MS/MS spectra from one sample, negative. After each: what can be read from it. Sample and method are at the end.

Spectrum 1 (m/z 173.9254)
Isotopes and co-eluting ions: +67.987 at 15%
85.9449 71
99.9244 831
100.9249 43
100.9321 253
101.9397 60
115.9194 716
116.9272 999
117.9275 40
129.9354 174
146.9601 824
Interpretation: Likely inorganic or metal-containing ion. Eluted at 217 s. Collision energy 21.5.

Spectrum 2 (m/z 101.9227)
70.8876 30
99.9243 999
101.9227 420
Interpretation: Likely inorganic or metal-containing ion. This scan alone may not settle the call. The spectrum may be mixed. Eluted at 227 s. Collision energy 21.5.

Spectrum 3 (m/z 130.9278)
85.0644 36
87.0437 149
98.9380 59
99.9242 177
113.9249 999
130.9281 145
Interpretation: Likely inorganic or metal-containing ion. The spectrum may be mixed. Eluted at 230 s. Collision energy 21.5.

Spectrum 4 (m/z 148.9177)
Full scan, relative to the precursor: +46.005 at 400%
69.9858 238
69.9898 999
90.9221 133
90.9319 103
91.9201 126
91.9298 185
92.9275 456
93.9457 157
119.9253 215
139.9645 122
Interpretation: Likely inorganic or metal-containing ion. Eluted at 224 s. Collision energy 21.5.

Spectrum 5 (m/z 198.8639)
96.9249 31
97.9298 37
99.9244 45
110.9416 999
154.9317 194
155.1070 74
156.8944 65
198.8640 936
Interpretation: Likely inorganic or metal-containing ion. The spectrum may be mixed. Eluted at 227 s. Collision energy 21.5.

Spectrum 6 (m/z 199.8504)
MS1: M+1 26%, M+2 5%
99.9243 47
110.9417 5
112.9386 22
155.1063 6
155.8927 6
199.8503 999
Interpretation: Likely inorganic or metal-containing ion. Eluted at 217 s. Collision energy 21.5.

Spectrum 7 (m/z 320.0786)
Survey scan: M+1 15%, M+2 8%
134.0056 116
179.9938 367 = C8H6NS2-
222.0049 999 = C10H8NOS2-
278.0679 600 = C14H16NOS2-
320.0786 661 = precursor
Interpretation: Tentative composition C16H18NO2S2-. Eluted at 223 s. Collision energy 21.5.

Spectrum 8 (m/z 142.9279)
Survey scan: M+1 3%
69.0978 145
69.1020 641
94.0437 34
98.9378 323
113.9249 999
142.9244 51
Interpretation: Likely inorganic or metal-containing ion. This scan alone may not settle the call. Eluted at 225 s. Collision energy 21.5.

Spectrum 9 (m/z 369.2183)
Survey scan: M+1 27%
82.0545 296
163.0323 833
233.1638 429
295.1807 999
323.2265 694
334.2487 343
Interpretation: Tentative composition C22H29N2O3-. This scan alone may not settle the call. Eluted at 218 s. Collision energy 21.5.

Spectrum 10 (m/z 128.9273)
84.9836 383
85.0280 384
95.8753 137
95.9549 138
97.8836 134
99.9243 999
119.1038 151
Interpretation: Likely inorganic or metal-containing ion. This scan alone may not settle the call. Eluted at 217 s. Collision energy 21.5.

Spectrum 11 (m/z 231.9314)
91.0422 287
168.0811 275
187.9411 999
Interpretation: Likely inorganic or metal-containing ion. This scan alone may not settle the call. The spectrum may be mixed. Eluted at 227 s. Collision energy 21.5.

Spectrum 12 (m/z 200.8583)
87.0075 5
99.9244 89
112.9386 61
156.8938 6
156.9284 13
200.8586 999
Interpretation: Likely inorganic or metal-containing ion. Eluted at 218 s. Collision energy 21.5.

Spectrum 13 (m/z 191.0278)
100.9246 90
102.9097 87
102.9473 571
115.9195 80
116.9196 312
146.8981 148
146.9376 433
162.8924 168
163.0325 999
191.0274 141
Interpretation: Likely inorganic or metal-containing ion. The spectrum may be mixed. Eluted at 225 s. Collision energy 21.5.

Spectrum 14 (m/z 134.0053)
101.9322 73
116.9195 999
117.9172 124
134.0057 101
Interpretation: Likely inorganic or metal-containing ion. The spectrum may be mixed. Eluted at 217 s. Collision energy 21.5.

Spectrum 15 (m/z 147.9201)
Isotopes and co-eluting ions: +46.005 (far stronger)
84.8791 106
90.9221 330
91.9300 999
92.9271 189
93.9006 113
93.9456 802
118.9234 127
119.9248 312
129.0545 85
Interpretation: Likely inorganic or metal-containing ion. Eluted at 230 s. Collision energy 21.5.

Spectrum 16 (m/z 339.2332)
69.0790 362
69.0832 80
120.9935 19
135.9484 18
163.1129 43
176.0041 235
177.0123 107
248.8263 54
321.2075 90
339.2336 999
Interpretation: Ion formula C23H31O2-; adduct and structure open. This scan alone may not settle the call. Eluted at 221 s. Collision energy 21.5.

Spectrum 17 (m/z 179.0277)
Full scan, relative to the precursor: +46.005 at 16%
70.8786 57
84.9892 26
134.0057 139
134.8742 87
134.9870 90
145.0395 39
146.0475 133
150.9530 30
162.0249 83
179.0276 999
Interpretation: Precursor loses H2S to 145.0395, CH3NO to 134.0057. Eluted at 219 s. Collision energy 21.5.

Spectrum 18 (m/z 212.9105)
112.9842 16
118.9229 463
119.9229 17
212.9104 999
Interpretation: Likely inorganic or metal-containing ion. Eluted at 222 s. Collision energy 21.5.

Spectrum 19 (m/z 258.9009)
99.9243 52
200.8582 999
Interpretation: Likely inorganic or metal-containing ion. This scan alone may not settle the call. Eluted at 218 s. Collision energy 21.5.

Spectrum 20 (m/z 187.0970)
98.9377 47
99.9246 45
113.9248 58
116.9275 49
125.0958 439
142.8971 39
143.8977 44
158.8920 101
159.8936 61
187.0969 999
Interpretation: Likely inorganic or metal-containing ion. This scan alone may not settle the call. Eluted at 217 s. Collision energy 21.5.

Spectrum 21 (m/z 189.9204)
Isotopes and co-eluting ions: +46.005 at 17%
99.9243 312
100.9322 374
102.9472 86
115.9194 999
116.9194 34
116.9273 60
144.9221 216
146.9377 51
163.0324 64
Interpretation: Likely inorganic or metal-containing ion. Eluted at 223 s. Collision energy 21.5.

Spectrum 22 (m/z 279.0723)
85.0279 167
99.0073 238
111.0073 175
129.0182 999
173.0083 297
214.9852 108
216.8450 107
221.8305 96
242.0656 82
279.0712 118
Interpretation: Ion formula C10H15O9-; adduct and structure open. Eluted at 222 s. Collision energy 21.5.

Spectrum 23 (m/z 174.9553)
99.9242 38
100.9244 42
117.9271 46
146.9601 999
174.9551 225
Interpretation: Likely inorganic or metal-containing ion. Eluted at 220 s. Collision energy 21.5.

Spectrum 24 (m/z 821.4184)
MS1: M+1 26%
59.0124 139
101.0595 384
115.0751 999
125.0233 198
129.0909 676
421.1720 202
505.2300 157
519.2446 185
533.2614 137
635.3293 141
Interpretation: Tentative composition C39H65O18-. Eluted at 217 s. Collision energy 21.5.

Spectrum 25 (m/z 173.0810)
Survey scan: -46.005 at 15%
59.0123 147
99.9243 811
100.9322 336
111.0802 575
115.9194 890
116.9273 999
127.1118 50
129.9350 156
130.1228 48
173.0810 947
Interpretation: Likely inorganic or metal-containing ion. Eluted at 224 s. Collision energy 21.5.

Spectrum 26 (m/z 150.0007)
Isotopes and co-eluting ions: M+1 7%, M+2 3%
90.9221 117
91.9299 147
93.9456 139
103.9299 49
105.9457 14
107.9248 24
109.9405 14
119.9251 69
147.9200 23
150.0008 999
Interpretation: Likely inorganic or metal-containing ion. Eluted at 216 s. Collision energy 21.5.

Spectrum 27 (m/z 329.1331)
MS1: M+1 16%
163.0326 999 = C8H7N2S-
165.9786 81
166.9810 66
329.1331 38 = precursor
Interpretation: Likely formula C18H22N2O2S ([M-H]-, ion C18H21N2O2S-). Eluted at 220 s. Collision energy 21.5.

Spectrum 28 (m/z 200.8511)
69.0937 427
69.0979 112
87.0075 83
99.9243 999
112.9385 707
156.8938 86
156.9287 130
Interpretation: Likely inorganic or metal-containing ion. The spectrum may be mixed. Eluted at 227 s. Collision energy 21.5.

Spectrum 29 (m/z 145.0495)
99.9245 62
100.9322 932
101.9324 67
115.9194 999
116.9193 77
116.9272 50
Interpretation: Likely inorganic or metal-containing ion. The spectrum may be mixed. Eluted at 225 s. Collision energy 21.5.

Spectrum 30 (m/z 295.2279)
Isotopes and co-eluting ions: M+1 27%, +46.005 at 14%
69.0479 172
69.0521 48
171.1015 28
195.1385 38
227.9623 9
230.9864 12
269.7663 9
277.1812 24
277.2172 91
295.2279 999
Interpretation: Ion formula C18H31O3-; adduct and structure open. Eluted at 228 s. Collision energy 21.5.

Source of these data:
Species: Solanum lycopersicum
MS platform: Thermo Q Exactive Plus Orbitrap
Strain: Moneymaker
Extract: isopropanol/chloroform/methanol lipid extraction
Method: C30 reversed phase, negative mode
Material: roots
Treatment: control (no waterlogging)
Title: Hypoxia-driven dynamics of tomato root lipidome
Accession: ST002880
